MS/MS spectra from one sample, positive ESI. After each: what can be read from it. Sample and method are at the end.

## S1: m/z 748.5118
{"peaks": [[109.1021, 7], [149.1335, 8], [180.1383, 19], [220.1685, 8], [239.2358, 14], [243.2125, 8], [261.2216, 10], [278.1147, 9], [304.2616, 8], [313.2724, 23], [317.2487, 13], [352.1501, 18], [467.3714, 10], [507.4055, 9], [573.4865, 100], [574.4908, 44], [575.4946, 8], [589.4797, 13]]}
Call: C39H75NO10P+; most likely C39H74NO10P as [M+H]+. No structure assigned. Retention 489 s.
Peak assignments: 109.1021 C8H13+; 149.1335 C11H17+; 180.1383 C11H18NO+; 243.2125 C18H27+; 261.2216 C18H29O+; 278.1147 C11H21NO5P+; 317.2487 C21H33O2+; 507.4055 C31H55O5+; 573.4865 C37H65O4+ (loss of C2H10NO6P); 589.4797 C37H66O3P+ (loss of C2H9NO7)

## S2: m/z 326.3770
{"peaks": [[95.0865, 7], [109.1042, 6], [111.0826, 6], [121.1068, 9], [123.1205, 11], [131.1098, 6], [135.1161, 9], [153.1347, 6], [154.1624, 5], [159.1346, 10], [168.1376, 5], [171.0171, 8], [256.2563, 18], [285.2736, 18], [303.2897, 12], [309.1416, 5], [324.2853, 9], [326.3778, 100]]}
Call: Ion formula probably C22H48N+. Retention 492 s.

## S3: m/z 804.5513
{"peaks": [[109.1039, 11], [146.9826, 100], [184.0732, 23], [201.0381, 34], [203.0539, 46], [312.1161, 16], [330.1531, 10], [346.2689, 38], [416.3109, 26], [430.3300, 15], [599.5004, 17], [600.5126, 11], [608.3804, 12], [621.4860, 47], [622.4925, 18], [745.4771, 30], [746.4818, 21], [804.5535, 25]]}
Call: Ion formula probably C46H79NO8P+. Retention 494 s.

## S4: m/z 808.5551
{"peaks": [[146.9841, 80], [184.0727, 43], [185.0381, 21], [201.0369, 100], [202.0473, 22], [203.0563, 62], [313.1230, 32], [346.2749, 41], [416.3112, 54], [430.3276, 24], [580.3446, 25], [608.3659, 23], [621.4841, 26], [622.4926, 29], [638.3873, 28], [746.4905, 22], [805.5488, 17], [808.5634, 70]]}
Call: Formula: undetermined. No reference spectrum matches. Retention 495 s.

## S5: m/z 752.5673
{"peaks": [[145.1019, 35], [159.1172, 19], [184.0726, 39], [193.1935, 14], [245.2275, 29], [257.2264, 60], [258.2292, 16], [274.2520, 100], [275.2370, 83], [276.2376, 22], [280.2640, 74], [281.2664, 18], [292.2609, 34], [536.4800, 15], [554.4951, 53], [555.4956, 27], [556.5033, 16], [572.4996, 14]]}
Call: Small ions: 159.1172 C12H15+, 145.1019 C11H13+. Formula: undetermined. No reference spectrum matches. Retention 499 s.

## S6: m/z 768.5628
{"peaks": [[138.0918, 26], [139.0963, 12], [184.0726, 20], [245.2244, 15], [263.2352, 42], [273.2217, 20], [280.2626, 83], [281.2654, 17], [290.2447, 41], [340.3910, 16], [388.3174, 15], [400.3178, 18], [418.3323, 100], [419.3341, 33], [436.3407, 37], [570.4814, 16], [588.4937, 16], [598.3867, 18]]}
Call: Formula: undetermined. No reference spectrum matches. Retention 499 s.

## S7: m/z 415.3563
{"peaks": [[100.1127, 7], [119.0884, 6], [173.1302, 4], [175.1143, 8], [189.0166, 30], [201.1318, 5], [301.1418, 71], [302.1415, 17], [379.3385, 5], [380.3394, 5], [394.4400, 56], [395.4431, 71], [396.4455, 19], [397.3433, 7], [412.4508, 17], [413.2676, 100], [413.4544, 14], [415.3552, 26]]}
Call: Ion formula C28H47O2+; adduct and structure open. This scan alone may not settle the call. Much of the strong signal is not assigned to this ion. Retention 503 s.

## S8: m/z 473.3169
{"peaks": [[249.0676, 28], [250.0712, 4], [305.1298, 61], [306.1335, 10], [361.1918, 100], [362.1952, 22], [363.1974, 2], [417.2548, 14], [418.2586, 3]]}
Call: C29H46O3P+; most likely C29H45O3P as [M+H]+. No structure assigned. Retention 505 s.

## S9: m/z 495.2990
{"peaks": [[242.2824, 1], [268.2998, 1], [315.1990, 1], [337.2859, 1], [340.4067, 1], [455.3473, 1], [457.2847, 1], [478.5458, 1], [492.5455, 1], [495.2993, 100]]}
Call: Ion formula C29H45NaO3P+; adduct and structure open. Another ion of the same compound would help confirm this. Retention 507 s.

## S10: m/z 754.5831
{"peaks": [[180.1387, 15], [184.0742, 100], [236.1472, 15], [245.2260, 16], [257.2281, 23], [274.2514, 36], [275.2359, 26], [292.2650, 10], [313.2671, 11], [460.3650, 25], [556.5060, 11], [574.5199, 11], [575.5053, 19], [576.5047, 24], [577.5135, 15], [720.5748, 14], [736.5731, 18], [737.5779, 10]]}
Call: Precursor loses C6H12O6 to 574.5199. Formula: undetermined. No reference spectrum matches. Retention 509 s.

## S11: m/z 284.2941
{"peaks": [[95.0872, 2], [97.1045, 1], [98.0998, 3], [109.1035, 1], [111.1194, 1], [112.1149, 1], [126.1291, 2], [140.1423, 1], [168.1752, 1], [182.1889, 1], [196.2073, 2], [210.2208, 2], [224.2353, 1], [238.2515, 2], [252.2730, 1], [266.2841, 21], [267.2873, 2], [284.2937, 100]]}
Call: Precursor loses H2O to 266.2841. Candidate ion formulas, none certain: C18H38NO+, score 0.83. If right, neutral C18H37NO, [M+H]+. Under C18H38NO+: fragment formulas: 266.2841 C18H36N+, 196.2073 C13H26N+, 168.1752 C11H22N+, 126.1291 C8H16N+. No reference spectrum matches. Retention 510 s.

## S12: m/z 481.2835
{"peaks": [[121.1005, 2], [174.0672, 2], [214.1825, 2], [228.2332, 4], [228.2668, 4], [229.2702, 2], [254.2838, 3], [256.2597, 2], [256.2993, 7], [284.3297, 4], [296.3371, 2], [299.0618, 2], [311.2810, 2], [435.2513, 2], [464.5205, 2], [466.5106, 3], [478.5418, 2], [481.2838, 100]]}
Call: Ion formula C28H43NaO3P+; adduct and structure open. Another ion of the same compound would help confirm this. Retention 511 s.

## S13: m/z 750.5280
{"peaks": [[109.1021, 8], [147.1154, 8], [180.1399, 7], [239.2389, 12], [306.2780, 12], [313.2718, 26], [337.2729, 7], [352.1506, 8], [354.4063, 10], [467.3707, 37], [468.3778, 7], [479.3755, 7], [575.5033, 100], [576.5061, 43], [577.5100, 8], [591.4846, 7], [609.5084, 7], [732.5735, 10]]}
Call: Ion formula probably C39H77NO10P+. Retention 512 s.
Peak assignments: 109.1021 C8H13+; 180.1399 C11H18NO+; 239.2389 C16H31O+; 479.3755 C29H51O5+; 575.5033 C37H67O4+ (loss of C2H10NO6P); 609.5084 C37H69O6+ (loss of C2H8NO4P)

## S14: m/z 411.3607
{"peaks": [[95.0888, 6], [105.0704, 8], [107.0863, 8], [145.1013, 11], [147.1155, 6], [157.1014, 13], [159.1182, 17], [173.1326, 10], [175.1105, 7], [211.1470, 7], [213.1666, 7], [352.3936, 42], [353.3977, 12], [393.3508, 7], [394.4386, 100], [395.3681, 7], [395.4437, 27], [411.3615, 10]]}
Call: Ion formula probably C29H47O+. Another ion of the same compound would help confirm this. Much of the strong signal is not assigned to this ion. Retention 513 s.

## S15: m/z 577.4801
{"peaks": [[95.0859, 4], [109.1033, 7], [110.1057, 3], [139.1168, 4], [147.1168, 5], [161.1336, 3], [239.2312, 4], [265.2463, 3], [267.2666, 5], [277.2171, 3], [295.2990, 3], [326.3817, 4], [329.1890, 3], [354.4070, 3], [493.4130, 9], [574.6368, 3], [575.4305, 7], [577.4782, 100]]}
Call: Small ions: 161.1336 C12H17+, 147.1168 C11H15+, 95.0859 C7H11+. Formula: undetermined. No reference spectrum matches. Retention 515 s.

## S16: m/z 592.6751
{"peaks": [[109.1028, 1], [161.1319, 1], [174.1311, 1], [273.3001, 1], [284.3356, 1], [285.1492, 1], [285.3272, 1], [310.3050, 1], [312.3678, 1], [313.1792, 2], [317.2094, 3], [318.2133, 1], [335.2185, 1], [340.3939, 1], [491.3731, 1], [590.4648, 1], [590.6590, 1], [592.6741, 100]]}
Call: Ion formula C41H86N+; adduct and structure open. This scan alone may not settle the call. Retention 516 s.

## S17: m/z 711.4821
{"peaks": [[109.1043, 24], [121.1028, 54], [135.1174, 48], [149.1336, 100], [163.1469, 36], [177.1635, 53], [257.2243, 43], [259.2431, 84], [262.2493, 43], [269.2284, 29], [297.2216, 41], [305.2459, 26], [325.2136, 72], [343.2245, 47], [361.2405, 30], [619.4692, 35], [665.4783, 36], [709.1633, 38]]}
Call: Precursor loses CH2O2 to 665.4783. Small ions: 149.1336 C11H17+, 135.1174 C10H15+. Formula: undetermined. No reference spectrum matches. Retention 518 s.

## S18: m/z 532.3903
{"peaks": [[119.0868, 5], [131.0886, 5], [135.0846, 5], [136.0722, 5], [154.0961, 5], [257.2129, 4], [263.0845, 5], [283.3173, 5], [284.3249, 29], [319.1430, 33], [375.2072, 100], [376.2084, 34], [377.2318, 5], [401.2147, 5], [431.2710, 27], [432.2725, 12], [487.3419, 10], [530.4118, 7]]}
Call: Ion formula probably C32H55NO3P+. Retention 518 s.

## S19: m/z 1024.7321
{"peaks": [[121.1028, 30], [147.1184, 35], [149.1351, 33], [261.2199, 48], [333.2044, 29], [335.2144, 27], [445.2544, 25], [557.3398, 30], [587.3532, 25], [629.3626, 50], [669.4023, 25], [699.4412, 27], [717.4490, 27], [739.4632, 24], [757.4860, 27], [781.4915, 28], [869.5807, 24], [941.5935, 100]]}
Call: Formula: undetermined. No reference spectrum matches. Retention 519 s.

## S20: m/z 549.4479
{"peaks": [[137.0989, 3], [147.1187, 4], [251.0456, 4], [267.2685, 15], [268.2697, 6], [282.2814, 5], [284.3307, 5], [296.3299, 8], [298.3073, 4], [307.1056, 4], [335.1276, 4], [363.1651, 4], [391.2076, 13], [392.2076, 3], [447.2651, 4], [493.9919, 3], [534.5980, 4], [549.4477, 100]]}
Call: Ion formula C32H62NaO5+; adduct and structure open. Another ion of the same compound would help confirm this. Retention 522 s.

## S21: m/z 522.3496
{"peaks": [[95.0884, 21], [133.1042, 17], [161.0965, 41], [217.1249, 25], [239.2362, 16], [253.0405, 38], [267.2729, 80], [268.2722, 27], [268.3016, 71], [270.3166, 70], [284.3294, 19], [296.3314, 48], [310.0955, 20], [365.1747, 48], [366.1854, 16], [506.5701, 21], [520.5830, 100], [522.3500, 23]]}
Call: Formula: undetermined. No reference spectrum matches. Retention 531 s.

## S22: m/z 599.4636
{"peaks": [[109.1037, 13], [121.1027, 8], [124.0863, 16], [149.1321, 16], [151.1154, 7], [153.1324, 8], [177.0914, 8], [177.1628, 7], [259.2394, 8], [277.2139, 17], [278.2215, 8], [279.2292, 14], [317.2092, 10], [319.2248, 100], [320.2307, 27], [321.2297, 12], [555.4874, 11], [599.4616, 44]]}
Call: Ion formula probably C36H64NaO5+. Retention 531 s.
Peak assignments: 149.1321 C11H17+; 177.0914 C11H13O2+; 277.2139 C16H30NaO2+; 279.2292 C16H32NaO2+; 317.2092 C18H30NaO3+; 319.2248 C18H32NaO3+; 599.4616 precursor

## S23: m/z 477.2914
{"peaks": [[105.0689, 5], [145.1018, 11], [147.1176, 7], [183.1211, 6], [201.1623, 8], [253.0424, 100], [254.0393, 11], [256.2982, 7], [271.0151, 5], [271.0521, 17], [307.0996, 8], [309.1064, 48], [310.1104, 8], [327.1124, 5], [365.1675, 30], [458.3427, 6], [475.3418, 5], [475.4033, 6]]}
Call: Small ions: 147.1176 C11H15+, 145.1018 C11H13+. Formula: undetermined. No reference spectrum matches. Retention 532 s.

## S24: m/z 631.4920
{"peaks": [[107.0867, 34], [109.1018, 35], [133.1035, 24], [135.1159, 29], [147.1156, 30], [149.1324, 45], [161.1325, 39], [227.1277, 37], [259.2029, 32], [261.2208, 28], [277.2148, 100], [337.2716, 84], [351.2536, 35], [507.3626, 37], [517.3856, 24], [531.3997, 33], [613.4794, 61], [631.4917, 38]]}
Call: Ion formula probably C39H67O6+. This scan alone may not settle the call. Retention 533 s.

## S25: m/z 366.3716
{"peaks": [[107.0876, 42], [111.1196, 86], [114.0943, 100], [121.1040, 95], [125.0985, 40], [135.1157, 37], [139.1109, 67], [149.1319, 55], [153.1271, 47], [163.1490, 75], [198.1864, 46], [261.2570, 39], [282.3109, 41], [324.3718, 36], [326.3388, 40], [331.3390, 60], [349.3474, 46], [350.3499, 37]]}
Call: Ion formula probably C24H48NO+. Much of the strong signal is not assigned to this ion. Retention 534 s.

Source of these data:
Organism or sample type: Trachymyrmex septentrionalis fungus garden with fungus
MS platform: maXis
This injection: material: fungus garden; strain: JKS1884; extract: dichloromethane-methanol 2:1; method: C18 reverse phase, ESI positive, maXis Q-TOF
Dataset: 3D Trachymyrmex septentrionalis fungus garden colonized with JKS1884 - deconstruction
